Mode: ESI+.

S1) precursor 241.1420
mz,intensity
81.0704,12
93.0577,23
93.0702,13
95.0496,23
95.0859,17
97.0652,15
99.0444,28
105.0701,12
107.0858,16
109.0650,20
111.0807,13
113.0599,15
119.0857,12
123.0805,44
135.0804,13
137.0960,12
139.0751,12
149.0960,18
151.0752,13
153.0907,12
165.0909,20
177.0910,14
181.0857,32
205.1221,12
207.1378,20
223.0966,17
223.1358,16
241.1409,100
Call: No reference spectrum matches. Formula: undetermined. Neutral losses: 2 H2O to 205.1221. By mass alone: 137.0960 C9H13O+, 119.0857 C9H11+, 113.0599 C6H9O2+, 111.0807 C7H11O+, 109.0650 C7H9O+, 107.0858 C8H11+, 105.0701 C8H9+, 99.0444 C5H7O2+, 97.0652 C6H9O+, 95.0859 C7H11+, 95.0496 C6H7O+, 93.0702 C7H9+. RT = 2.0 min

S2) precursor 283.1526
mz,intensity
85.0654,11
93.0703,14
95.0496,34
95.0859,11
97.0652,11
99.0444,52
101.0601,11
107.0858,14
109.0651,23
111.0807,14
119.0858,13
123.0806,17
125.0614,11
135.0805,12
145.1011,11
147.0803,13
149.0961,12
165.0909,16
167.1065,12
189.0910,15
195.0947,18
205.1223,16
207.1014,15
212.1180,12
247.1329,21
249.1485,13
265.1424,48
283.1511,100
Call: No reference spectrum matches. Formula: undetermined. Neutral losses: H2O to 265.1424, 2 H2O to 247.1329. By mass alone: 145.1011 C11H13+, 119.0858 C9H11+, 111.0807 C7H11O+, 109.0651 C7H9O+, 107.0858 C8H11+, 101.0601 C5H9O2+, 99.0444 C5H7O2+, 97.0652 C6H9O+, 95.0859 C7H11+, 95.0496 C6H7O+, 93.0703 C7H9+, 85.0654 C5H9O+. RT = 2.0 min

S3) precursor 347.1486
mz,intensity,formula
153.0545,2,
183.0802,4,
185.0807,5,C9H13O4+
199.0752,2,
209.0960,2,
211.0752,100,C14H11O2+
212.0785,18,
223.0756,2,
225.0908,13,C15H13O2+
226.0942,3,
229.1013,2,
233.0959,3,
235.0749,2,
247.1113,2,
249.0907,3,
251.1062,12,C17H15O2+ loss of C2H8O4
252.1097,3,
253.0856,19,C16H13O3+ loss of C3H10O3
254.0891,4,
257.0957,7,C19H13O+ loss of H10O5
265.1218,3,
267.1009,2,
269.1168,5,C17H17O3+ loss of C2H6O3
275.1061,14,C19H15O2+ loss of H8O4
276.1096,3,
293.1167,6,C19H17O3+ loss of 3 H2O
311.1273,8,C19H19O4+ loss of 2 H2O
312.1306,2,
Call: [M+H]+ of C19H22O6; a weak lead is Oc1ccc2cc1-c1cc(ccc1O)CC(O)C(O)CC(O)C(O)C2 or something close to it. RT = 2.0 min.
Ranked candidates for C19H22O6 [M+H]+: Oc1ccc2cc1-c1cc(ccc1O)CC(O)C(O)CC(O)C(O)C2 (0.35); Oc1ccc2cc1-c1cc(ccc1O)CC(O)C(O)C(O)CC(O)C2 (0.11); other (0.54)

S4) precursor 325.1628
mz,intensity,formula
85.0290,3,C4H5O2+
89.0603,4,C4H9O2+
93.0713,3,
95.0496,6,C6H7O+
97.0663,3,
99.0445,5,C5H7O2+
107.0871,3,
109.0650,6,C7H9O+
111.0808,3,C7H11O+
119.0858,3,C9H11+
121.0650,3,C8H9O+
123.0806,4,
125.0597,3,C7H9O2+
125.0962,3,
129.0548,3,C6H9O3+
135.0806,3,
139.0754,3,C8H11O2+
147.0804,3,C10H11O+
149.0961,3,
165.0909,3,C10H13O2+
190.0863,4,
195.0946,5,
198.1490,3,
212.1180,6,
307.1518,14,C15H24NaO5+ loss of H2O
308.1490,5,
309.1726,5,
325.1616,100,C15H26NaO6+ precursor
Call: Likely formula C15H26O6 ([M+Na]+, ion C15H26NaO6+). RT = 2.0 min

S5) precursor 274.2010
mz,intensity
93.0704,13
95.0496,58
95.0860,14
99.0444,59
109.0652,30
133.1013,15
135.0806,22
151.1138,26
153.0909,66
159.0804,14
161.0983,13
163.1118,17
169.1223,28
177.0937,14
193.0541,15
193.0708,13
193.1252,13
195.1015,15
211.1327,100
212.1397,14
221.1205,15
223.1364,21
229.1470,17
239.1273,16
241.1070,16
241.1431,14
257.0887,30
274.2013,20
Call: Ion formula probably C14H28NO4+. RT = 2.0 min

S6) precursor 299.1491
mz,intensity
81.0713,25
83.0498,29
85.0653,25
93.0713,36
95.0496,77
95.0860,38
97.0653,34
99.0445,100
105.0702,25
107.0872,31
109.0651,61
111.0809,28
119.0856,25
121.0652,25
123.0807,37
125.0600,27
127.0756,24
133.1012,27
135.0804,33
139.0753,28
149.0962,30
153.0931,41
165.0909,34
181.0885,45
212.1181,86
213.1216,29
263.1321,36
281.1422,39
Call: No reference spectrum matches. Formula: undetermined. Neutral losses: C6H12O6 to 119.0856. By mass alone: 127.0756 C7H11O2+, 125.0600 C7H9O2+, 121.0652 C8H9O+, 119.0856 C9H11+, 111.0809 C7H11O+, 109.0651 C7H9O+, 105.0702 C8H9+, 99.0445 C5H7O2+, 97.0653 C6H9O+, 95.0860 C7H11+, 95.0496 C6H7O+, 85.0653 C5H9O+. RT = 2.0 min

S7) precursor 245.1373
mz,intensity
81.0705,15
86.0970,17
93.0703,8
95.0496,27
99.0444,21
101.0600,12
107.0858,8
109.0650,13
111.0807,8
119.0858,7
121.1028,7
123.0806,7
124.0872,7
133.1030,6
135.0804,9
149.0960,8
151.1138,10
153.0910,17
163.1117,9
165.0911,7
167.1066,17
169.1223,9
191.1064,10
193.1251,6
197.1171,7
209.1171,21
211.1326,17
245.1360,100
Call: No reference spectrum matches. Formula: undetermined. Neutral losses: 2 H2O to 209.1171, 3 H2O to 191.1064. By mass alone: 169.1223 C10H17O2+, 124.0872 C6H10N3+, 119.0858 C9H11+, 111.0807 C7H11O+, 109.0650 C7H9O+, 107.0858 C8H11+, 101.0600 C5H9O2+, 99.0444 C5H7O2+, 95.0496 C6H7O+, 93.0703 C7H9+, 86.0970 C5H12N+, 81.0705 C6H9+. Possible markers: 86.0970 (leucine or isoleucine immonium). RT = 2.0 min

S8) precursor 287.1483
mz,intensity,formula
95.0495,5,C6H7O+
99.0444,7,C5H7O2+
101.0600,4,
105.0702,4,
107.0494,32,C7H7O+
107.0858,3,
109.0651,5,C7H9O+
111.0443,3,
123.0442,6,C7H7O2+
135.0442,7,C8H7O2+
135.0804,17,
139.0389,5,C7H7O3+
149.0961,6,
163.0752,51,
164.0787,6,
167.0702,100,C9H11O3+
168.0734,11,
193.0859,8,C11H13O3+ loss of C3H10O3
195.1015,38,C11H15O3+ loss of C3H8O3
196.1048,6,
207.1377,7,C13H19O2+ loss of CH4O4
211.0959,7,C11H15O4+ loss of C3H8O2
213.1120,36,C11H17O4+ loss of C3H6O2
214.1154,6,
228.1593,5,
235.1323,4,
253.1067,4,C13H17O5+ loss of CH6O
287.1446,4,
Call: Likely formula C14H22O6 ([M+H]+, ion C14H23O6+). RT = 2.1 min.
Ranked candidates for C14H22O6 [M+H]+: COc1cc(CCCO)cc(OC)c1OC(CO)CO (0.14); other (0.86)

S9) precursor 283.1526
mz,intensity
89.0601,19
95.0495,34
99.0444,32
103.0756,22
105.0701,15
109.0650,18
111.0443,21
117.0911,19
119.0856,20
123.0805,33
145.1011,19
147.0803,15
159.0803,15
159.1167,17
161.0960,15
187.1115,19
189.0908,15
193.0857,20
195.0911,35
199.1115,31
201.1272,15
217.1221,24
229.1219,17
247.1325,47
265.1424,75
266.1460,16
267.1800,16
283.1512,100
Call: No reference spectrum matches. Formula: undetermined. Neutral losses: H2O to 265.1424, 2 H2O to 247.1325, 3 H2O to 229.1219. By mass alone: 159.1167 C12H15+, 145.1011 C11H13+, 119.0856 C9H11+, 117.0911 C6H13O2+, 111.0443 C6H7O2+, 109.0650 C7H9O+, 105.0701 C8H9+, 103.0756 C5H11O2+, 99.0444 C5H7O2+, 95.0495 C6H7O+, 89.0601 C4H9O2+. Possible markers: 89.0601 (polyethylene glycol unit). RT = 2.2 min

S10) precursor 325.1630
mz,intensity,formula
85.0289,11,C4H5O2+
85.0661,8,
93.0703,9,C7H9+
95.0495,16,C6H7O+
95.0860,8,C7H11+
97.0652,8,C6H9O+
99.0445,18,C5H7O2+
107.0870,9,
109.0651,17,C7H9O+
111.0807,8,C7H11O+
119.0858,6,C9H11+
121.0650,7,C8H9O+
123.0806,11,
125.0613,8,
125.0963,11,
127.0754,9,C7H11O2+
135.0804,9,
137.0598,7,C8H9O2+
139.0754,7,C8H11O2+
149.0962,9,
151.0753,7,C9H11O2+
153.0930,6,
165.0909,7,C10H13O2+
181.0495,26,
212.1181,8,
267.1209,7,C12H20NaO5+ loss of C3H6O
307.1572,19,
325.1615,100,C15H26NaO6+ precursor
Call: Likely formula C15H26O6 ([M+Na]+, ion C15H26NaO6+). RT = 2.2 min

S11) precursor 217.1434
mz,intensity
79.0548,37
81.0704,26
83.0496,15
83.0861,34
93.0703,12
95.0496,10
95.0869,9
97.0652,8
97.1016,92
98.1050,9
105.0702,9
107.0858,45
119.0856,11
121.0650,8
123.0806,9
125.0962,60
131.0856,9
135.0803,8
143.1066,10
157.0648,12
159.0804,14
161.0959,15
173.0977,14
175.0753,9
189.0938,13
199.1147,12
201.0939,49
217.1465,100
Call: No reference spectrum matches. Formula: undetermined. By mass alone: 143.1066 C8H15O2+, 97.1016 C7H13+, 97.0652 C6H9O+, 83.0861 C6H11+, 83.0496 C5H7O+, 81.0704 C6H9+. RT = 2.2 min

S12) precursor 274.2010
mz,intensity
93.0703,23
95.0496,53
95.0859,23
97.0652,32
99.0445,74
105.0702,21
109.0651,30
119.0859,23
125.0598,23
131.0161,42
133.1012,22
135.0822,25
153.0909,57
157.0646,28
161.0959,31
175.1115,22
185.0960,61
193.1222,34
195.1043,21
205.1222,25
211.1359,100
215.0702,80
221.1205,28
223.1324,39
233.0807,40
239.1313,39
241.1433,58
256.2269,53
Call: Ion formula probably C14H28NO4+. This ion alone may not settle the call. Much of the strong signal is not assigned to this ion. RT = 2.2 min

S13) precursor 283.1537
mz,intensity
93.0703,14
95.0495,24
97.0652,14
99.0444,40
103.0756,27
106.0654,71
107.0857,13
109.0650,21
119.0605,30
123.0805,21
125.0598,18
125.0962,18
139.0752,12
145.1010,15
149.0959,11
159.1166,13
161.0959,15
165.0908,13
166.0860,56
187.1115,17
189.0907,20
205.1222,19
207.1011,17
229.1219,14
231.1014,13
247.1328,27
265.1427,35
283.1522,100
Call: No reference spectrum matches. Formula: undetermined. Neutral losses: H2O to 265.1427, 2 H2O to 247.1328, 3 H2O to 229.1219. By mass alone: 159.1166 C12H15+, 145.1010 C11H13+, 125.0598 C7H9O2+, 119.0605 C7H7N2+, 109.0650 C7H9O+, 107.0857 C8H11+, 106.0654 C7H8N+, 103.0756 C5H11O2+, 99.0444 C5H7O2+, 97.0652 C6H9O+, 95.0495 C6H7O+, 93.0703 C7H9+. RT = 2.2 min

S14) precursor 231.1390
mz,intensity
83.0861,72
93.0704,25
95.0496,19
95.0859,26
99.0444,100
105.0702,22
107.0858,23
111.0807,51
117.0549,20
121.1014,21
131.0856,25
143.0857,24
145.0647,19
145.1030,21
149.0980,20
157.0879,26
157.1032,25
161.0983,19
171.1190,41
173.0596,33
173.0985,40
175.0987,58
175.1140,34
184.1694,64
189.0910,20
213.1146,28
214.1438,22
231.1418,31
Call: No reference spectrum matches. Formula: undetermined. Neutral losses: C2H4O2 to 171.1190. By mass alone: 143.0857 C11H11+, 131.0856 C10H11+, 111.0807 C7H11O+, 107.0858 C8H11+, 105.0702 C8H9+, 99.0444 C5H7O2+, 95.0859 C7H11+, 95.0496 C6H7O+, 93.0704 C7H9+, 83.0861 C6H11+. RT = 2.3 min

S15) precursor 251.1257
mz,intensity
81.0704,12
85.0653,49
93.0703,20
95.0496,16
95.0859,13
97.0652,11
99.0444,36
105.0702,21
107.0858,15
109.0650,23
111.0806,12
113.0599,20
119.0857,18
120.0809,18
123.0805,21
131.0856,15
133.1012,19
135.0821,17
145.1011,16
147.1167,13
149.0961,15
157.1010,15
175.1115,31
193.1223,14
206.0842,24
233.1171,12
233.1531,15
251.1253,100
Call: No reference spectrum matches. Tentative formulas, best first: C12H20NaO4+ (score 0.09, explains 81%). By mass alone: 157.1010 C12H13+, 147.1167 C11H15+, 120.0809 C8H10N+, 113.0599 C6H9O2+, 111.0806 C7H11O+, 109.0650 C7H9O+, 107.0858 C8H11+, 99.0444 C5H7O2+, 97.0652 C6H9O+, 95.0859 C7H11+, 95.0496 C6H7O+, 93.0703 C7H9+, 85.0653 C5H9O+, 81.0704 C6H9+. Possible markers: 120.0809 (phenylalanine immonium). RT = 2.3 min

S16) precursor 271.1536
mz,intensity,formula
93.0713,40,
95.0495,50,C6H7O+
99.0444,87,C5H7O2+
99.0819,48,
107.0870,40,
109.0650,60,C7H9O+
123.0806,45,
125.0962,41,
127.0754,59,C7H11O2+
133.1029,41,
135.0804,82,
149.0961,43,
153.0930,48,
156.0112,69,
159.0803,65,C11H11O+
165.0698,59,
167.1065,41,C10H15O2+
175.1117,53,C12H15O+ loss of C2H8O4
177.0908,46,C11H13O2+ loss of C3H10O3
183.0830,58,
193.1222,100,C12H17O2+ loss of C2H6O3
195.1014,86,C11H15O3+ loss of C3H8O2
211.0757,65,
217.1221,57,C14H17O2+ loss of 3 H2O
219.1015,60,C13H15O3+ loss of CH8O2
235.1326,91,C14H19O3+ loss of 2 H2O
237.1119,46,C13H17O4+ loss of CH6O
253.1431,45,C14H21O4+ loss of H2O
Call: Likely formula C14H22O5 ([M+H]+, ion C14H23O5+). RT = 2.3 min

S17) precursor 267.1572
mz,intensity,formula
85.0653,6,C5H9O+
93.0703,6,C7H9+
95.0496,7,C6H7O+
99.0444,13,C5H7O2+
107.0858,6,C8H11+
109.0651,10,C7H9O+
111.0807,5,C7H11O+
119.0605,12,
121.0650,5,C8H9O+
121.1013,5,
122.0602,14,
123.0806,6,
131.0856,6,C10H11+
135.0804,5,
139.0753,6,C8H11O2+
145.1011,7,C11H13+
149.0961,8,
167.1066,6,C10H15O2+
171.1166,5,C13H15+ loss of H9NaO4
173.0960,7,
189.1273,7,C13H17O+ loss of H7NaO3
191.1066,9,
195.0945,10,
203.1430,5,
231.1383,11,
249.1155,10,
249.1517,13,
267.1565,100,C13H24NaO4+ precursor
Call: Ion formula probably C13H24NaO4+. The call may need more than this one scan. RT = 2.3 min.
Ranked candidates for C13H24O4 [M+Na]+: Brassylic acid, O=C(O)CCCCCCCCCCCC(=O)O (0.16); other (0.84)

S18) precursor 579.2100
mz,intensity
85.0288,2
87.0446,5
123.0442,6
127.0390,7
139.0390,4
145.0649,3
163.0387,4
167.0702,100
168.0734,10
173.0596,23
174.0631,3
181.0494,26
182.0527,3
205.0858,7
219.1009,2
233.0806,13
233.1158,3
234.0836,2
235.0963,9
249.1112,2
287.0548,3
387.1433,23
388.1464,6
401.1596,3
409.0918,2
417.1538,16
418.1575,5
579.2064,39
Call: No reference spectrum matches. Tentative formulas, best first: C32H32N2NaO7+ (score 0.14, explains 95%). By mass alone: 127.0390 C6H7O3+, 123.0442 C7H7O2+. RT = 2.3 min

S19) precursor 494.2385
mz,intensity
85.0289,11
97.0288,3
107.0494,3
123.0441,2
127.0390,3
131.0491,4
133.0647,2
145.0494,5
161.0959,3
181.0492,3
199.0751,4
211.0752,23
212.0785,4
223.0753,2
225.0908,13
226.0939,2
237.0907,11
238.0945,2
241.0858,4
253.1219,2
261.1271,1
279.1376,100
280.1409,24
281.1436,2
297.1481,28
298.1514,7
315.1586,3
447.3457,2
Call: Likely formula C25H32O9 ([M+NH4]+, ion C25H36NO9+). RT = 2.4 min

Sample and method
Species named by the depositors: Bike
MS platform: Q Exactive
Preparation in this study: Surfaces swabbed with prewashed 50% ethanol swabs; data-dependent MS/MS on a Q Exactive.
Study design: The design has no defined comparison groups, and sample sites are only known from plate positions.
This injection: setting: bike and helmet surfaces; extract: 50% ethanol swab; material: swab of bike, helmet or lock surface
Project: Wide MS Course Human Habitat Group 1
Repository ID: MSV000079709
